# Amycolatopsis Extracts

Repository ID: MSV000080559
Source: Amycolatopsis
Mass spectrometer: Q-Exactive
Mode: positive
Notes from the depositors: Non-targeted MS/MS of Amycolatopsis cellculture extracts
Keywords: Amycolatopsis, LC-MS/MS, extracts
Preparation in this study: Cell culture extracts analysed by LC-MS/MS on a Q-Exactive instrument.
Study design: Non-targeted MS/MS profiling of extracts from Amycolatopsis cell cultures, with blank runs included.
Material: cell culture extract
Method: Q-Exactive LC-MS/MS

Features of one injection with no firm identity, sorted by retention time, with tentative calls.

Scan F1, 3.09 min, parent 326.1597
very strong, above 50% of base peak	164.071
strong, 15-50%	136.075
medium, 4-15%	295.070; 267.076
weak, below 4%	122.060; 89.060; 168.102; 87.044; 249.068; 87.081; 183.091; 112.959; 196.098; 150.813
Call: Candidate ion formulas, none certain: C16H24NO6+ 0.69. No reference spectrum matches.

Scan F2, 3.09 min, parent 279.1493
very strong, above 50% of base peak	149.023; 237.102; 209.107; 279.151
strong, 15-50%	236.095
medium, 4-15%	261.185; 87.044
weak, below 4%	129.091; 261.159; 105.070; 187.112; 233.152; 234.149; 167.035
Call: Losses from the precursor: C3H6 to 237.102. Formula: undetermined. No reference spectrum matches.

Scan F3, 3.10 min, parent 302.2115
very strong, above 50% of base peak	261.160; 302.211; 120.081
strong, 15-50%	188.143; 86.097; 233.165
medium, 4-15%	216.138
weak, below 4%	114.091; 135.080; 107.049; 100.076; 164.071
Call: Low-mass fragments fit 120.081 C8H10N+, 86.097 C5H12N+. Possible markers: 120.081 (phenylalanine immonium), 86.097 (leucine or isoleucine immonium). Formula: undetermined. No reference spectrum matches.

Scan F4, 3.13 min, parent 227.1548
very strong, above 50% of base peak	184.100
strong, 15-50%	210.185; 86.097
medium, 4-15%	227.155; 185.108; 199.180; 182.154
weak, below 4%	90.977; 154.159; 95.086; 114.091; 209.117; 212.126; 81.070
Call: [M+H]+ of C15H18N2; best candidate, uncertain: N-Isopropyl-N-phenyl-p-phenylenediamine, CC(C)Nc1ccc(Nc2ccccc2)cc1. This spectrum alone may not be enough to confirm it.
Fragment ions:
m/z 86.097 C5H12N+
m/z 184.100 C12H12N2+•
m/z 185.108 C12H13N2+ loss of C3H6
m/z 227.155 precursor
Possible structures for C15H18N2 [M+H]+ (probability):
N-Isopropyl-N-phenyl-p-phenylenediamine, CC(C)Nc1ccc(Nc2ccccc2)cc1: 0.70
other: 0.30

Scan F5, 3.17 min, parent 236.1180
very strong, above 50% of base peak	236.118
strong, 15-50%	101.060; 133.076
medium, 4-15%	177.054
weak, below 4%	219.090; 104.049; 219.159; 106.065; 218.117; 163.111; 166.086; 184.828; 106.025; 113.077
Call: Low-mass fragments fit 104.049 C7H6N+. Formula: undetermined. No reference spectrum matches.

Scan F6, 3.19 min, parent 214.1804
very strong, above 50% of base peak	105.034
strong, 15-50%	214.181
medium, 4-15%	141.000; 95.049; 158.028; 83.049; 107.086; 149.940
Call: Tentative composition C12H24NO2+.

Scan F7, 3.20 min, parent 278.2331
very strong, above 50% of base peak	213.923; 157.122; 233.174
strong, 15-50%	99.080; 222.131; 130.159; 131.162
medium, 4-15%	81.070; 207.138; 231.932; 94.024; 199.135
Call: Losses from the precursor: C2H7N to 233.174. Low-mass fragments fit 130.159 C8H20N+. Formula: undetermined. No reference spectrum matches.

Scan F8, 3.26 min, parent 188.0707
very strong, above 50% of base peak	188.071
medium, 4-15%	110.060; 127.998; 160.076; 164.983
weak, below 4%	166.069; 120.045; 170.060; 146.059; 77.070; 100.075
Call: Ion formula C11H10NO2+; adduct and structure open.

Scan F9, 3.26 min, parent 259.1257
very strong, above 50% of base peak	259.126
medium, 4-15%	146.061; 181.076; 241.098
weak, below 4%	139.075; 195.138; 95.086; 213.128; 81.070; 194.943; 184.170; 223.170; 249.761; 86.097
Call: Low-mass fragments fit 95.086 C7H11+, 86.097 C5H12N+, 81.070 C6H9+. Possible markers: 86.097 (leucine or isoleucine immonium). Formula: undetermined. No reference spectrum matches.

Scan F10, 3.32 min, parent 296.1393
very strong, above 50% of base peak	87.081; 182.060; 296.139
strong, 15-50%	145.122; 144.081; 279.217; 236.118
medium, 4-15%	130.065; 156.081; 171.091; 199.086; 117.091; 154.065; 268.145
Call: Losses from the precursor: C2H4O2 to 236.118. Candidate ion formulas, none certain: C17H18N3O2+ 0.65. Top candidate: [M+H]+ of C17H17N3O2. Assuming C17H18N3O2+: fragment formulas: 268.145 C16H18N3O+, 236.118 C15H14N3+, 199.086 C12H11N2O+, 182.060 C12H8NO+, 171.091 C11H11N2+, 156.081 C11H10N+, 154.065 C11H8N+, 144.081 C10H10N+, 130.065 C9H8N+, 87.081 C5H11O+. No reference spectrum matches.

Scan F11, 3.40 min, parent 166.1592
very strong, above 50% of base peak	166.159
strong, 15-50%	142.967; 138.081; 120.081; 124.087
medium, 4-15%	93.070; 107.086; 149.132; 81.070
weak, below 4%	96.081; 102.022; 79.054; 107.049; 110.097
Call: Tentative composition C11H20N+. May be an in-source fragment.

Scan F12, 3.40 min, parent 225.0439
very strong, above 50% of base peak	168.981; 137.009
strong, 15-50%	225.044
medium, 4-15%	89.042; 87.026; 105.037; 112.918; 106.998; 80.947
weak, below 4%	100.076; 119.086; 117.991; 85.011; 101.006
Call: Tentative composition C8H17OS3+.
Fragment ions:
m/z 80.947 HOS2+
m/z 87.026 C4H7S+
m/z 89.042 C4H9S+
m/z 105.037 C4H9OS+
m/z 106.998 C3H7S2+
m/z 137.009 C4H9OS2+ loss of C4H8S
m/z 168.981 C4H9OS3+ loss of C4H8
m/z 225.044 precursor
Possible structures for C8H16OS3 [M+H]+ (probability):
CC1(C)CS(=O)CC(C)(C)SS1 (in silico): 0.08
Foetisulfide A, CCC(C)SSCC=C[S+](C)[O-]: 0.05
CC1(C)CS(=O)C(C)(C)CSS1 (in silico): 0.04
CC1(C)CSSCC(C)(C)S1=O (in silico): 0.03
other: 0.80

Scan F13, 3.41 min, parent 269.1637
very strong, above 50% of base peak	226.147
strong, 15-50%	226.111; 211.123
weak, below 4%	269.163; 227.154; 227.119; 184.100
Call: Tentative composition C17H21N2O+.
Fragment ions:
m/z 211.123 C14H15N2+ loss of C3H6O
m/z 226.111 C14H14N2O+•
m/z 226.147 C15H18N2+•
m/z 269.163 precursor
Possible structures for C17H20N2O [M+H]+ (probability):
1-[4-[4-(2-methylpropyl)phenyl]pyrimidin-2-yl]propan-2-one, CC(=O)Cc1nccc(-c2ccc(CC(C)C)cc2)n1: 0.14
other: 0.86

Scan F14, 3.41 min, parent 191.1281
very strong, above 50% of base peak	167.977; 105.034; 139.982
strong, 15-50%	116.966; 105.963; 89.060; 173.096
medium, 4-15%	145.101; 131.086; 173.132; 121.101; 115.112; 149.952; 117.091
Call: Low-mass fragments fit 115.112 C7H15O+, 89.060 C4H9O2+. Possible markers: 89.060 (polyethylene glycol unit). Formula: undetermined. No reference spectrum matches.

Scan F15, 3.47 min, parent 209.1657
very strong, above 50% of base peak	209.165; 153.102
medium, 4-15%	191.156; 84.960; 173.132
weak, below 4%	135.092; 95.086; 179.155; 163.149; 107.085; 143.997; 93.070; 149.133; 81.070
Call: Tentative composition C12H21N2O+.
Fragment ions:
m/z 93.070 C7H9+
m/z 95.086 C7H11+
m/z 107.085 C8H11+
m/z 135.092 C8H11N2+ loss of C4H10O
m/z 149.133 C11H17+ loss of CH4N2O
m/z 153.102 C8H13N2O+ loss of C4H8
m/z 179.155 C11H19N2+ loss of CH2O
m/z 209.165 precursor

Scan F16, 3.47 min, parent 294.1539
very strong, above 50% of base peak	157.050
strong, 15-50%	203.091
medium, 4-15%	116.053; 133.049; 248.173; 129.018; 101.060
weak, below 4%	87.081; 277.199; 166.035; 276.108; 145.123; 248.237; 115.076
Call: Likely Triethyl citrate, CCOC(=O)CC(O)(CC(=O)OCC)C(=O)OCC (C12H20O7, [M+NH4]+). Likely class: Carboxylic acids and derivatives.
Fragment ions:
m/z 101.060 C5H9O2+
m/z 129.018 C5H5O4+
m/z 133.049 C5H9O4+
m/z 157.050 C7H9O4+
m/z 203.091 C9H15O5+ loss of C3H9NO2
Possible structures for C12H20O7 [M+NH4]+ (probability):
Triethyl citrate, CCOC(=O)CC(O)(CC(=O)OCC)C(=O)OCC: 0.85
other: 0.15

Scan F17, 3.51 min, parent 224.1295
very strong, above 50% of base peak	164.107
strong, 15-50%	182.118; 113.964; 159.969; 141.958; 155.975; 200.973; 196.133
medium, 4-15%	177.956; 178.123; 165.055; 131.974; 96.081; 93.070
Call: Tentative composition C12H18NO3+.
Fragment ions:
m/z 93.070 C7H9+
m/z 96.081 C6H10N+
m/z 164.107 C10H14NO+ loss of C2H4O2
m/z 165.055 C9H9O3+ loss of C3H9N
m/z 178.123 C11H16NO+ loss of CH2O2
m/z 182.118 C10H16NO2+ loss of C2H2O
m/z 196.133 C11H18NO2+ loss of CO

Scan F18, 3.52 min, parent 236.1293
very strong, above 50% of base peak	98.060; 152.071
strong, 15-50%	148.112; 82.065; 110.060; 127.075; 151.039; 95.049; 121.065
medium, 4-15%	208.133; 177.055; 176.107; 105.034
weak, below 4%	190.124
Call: Tentative composition C13H18NO3+.
Fragment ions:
m/z 82.065 C5H8N+
m/z 95.049 C6H7O+
m/z 98.060 C5H8NO+
m/z 105.034 C7H5O+
m/z 110.060 C6H8NO+
m/z 121.065 C8H9O+
m/z 127.075 C7H11O2+
m/z 148.112 C10H14N+ loss of C3H4O3
m/z 151.039 C8H7O3+ loss of C5H11N
m/z 152.071 C8H10NO2+ loss of C5H8O
m/z 176.107 C11H14NO+ loss of C2H4O2
m/z 177.055 C10H9O3+ loss of C3H9N
m/z 208.133 C12H18NO2+ loss of CO

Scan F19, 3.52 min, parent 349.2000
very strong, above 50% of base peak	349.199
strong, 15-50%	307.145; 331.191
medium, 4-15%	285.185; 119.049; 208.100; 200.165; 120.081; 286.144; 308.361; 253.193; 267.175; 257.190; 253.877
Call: Losses from the precursor: H2O to 331.191, CH2O2 + H2O to 285.185. Low-mass fragments fit 120.081 C8H10N+. Possible markers: 120.081 (phenylalanine immonium). Formula: undetermined. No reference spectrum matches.

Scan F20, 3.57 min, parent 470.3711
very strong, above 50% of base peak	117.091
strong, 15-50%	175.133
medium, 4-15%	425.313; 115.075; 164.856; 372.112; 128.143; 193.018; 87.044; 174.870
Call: Losses from the precursor: C2H7N to 425.313. Low-mass fragments fit 128.143 C8H18N+, 87.044 C4H7O2+. Formula: undetermined. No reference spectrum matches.

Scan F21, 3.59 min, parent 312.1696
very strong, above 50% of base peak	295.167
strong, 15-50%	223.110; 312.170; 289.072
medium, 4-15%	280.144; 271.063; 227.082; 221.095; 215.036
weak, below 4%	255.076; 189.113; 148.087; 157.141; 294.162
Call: Losses from the precursor: CH4O to 280.144. Candidate ion formulas, none certain: C18H22N3O2+ 0.72. Top candidate: [M+H]+ of C18H21N3O2. Assuming C18H22N3O2+: main product ions: 280.144 C17H18N3O+, 227.082 C13H11N2O2+. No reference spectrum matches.

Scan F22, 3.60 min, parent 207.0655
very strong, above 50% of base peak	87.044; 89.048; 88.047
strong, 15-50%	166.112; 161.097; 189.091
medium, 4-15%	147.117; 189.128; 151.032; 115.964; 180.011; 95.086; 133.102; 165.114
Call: Tentative composition C11H11O4+. Some main peaks are unassigned, so the spectrum may be mixed.

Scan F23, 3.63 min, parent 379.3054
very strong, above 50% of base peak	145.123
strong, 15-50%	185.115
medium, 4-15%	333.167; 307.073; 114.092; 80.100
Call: C20H43O6+; most likely C20H42O6 as [M+H]+. No structure assigned.
Fragment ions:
m/z 145.123 C8H17O2+
Possible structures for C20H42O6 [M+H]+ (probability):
4-[4-[4-[4-(4-hydroxybutoxy)butoxy]butoxy]butoxy]butan-1-ol, OCCCCOCCCCOCCCCOCCCCOCCCCO: 0.46
other: 0.54

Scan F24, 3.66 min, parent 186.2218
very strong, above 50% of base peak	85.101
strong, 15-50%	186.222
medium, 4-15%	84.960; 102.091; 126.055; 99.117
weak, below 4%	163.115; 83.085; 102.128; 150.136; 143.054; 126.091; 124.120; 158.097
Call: Ion formula C12H28N+; adduct and structure open. Likely class: Organonitrogen compounds. This scan alone may not settle the call.
Fragment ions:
m/z 85.101 C6H13+
m/z 99.117 C7H15+ loss of C5H13N
m/z 186.222 precursor

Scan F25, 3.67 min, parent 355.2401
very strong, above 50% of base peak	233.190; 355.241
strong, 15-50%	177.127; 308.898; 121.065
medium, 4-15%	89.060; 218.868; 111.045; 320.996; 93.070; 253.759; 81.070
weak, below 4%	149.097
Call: Low-mass fragments fit 89.060 C4H9O2+. Candidate ion formulas, none certain: C20H36O3P+ 0.09. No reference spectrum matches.

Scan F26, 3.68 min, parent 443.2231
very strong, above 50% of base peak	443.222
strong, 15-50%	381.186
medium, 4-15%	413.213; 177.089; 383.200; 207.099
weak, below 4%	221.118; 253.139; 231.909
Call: [M+Na]+ of C16H32N6O7; a weak lead is COCOCN(COC)c1nc(N(COC)COC)nc(N(COC)COC)n1 or something close to it.
Fragment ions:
m/z 383.200 C14H28N6NaO5+ loss of C2H4O2
m/z 413.213 C15H30N6NaO6+ loss of CH2O
m/z 443.222 precursor
Possible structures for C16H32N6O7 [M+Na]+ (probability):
COCOCN(COC)c1nc(N(COC)COC)nc(N(COC)COC)n1: 0.27
COCN(COC)c1nc(N(COC)COC)nc(N(COC)COCCO)n1 (in silico): 0.12
other: 0.61

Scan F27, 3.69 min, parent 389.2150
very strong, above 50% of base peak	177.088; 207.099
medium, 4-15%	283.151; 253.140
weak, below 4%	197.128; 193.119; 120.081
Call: C15H29N6O6+; most likely C15H28N6O6 as [M+H]+. No structure assigned.
Fragment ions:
m/z 177.088 C7H9N6+
m/z 207.099 C8H11N6O+
m/z 283.151 C11H19N6O3+
Possible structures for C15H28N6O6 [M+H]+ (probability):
COCN(COC)c1nc(N(COC)COC)nc(N2COC(C)OC2)n1: 0.10
COCN(COC)c1nc(N(COC)COC)nc(N(COC)C(C)=O)n1 (in silico): 0.03
other: 0.87

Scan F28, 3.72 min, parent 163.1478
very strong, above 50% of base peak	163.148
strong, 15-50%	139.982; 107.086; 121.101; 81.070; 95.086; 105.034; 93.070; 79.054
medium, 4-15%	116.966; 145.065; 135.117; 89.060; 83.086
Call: Ion formula C12H19+; adduct and structure open. May be an in-source fragment.
Fragment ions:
m/z 79.054 C6H7+ loss of C6H12
m/z 81.070 C6H9+ loss of C6H10
m/z 83.086 C6H11+ loss of C6H8
m/z 93.070 C7H9+ loss of C5H10
m/z 95.086 C7H11+ loss of C5H8
m/z 107.086 C8H11+ loss of C4H8
m/z 121.101 C9H13+ loss of C3H6
m/z 135.117 C10H15+ loss of C2H4
m/z 163.148 precursor

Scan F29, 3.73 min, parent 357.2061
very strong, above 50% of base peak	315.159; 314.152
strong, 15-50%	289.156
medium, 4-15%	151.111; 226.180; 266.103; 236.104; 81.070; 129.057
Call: Tentative composition C22H29O4+.
Fragment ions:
m/z 81.070 C6H9+
m/z 151.111 C10H15O+
m/z 236.104 C13H16O4+•
m/z 314.152 C19H22O4+•
m/z 315.159 C19H23O4+ loss of C3H6
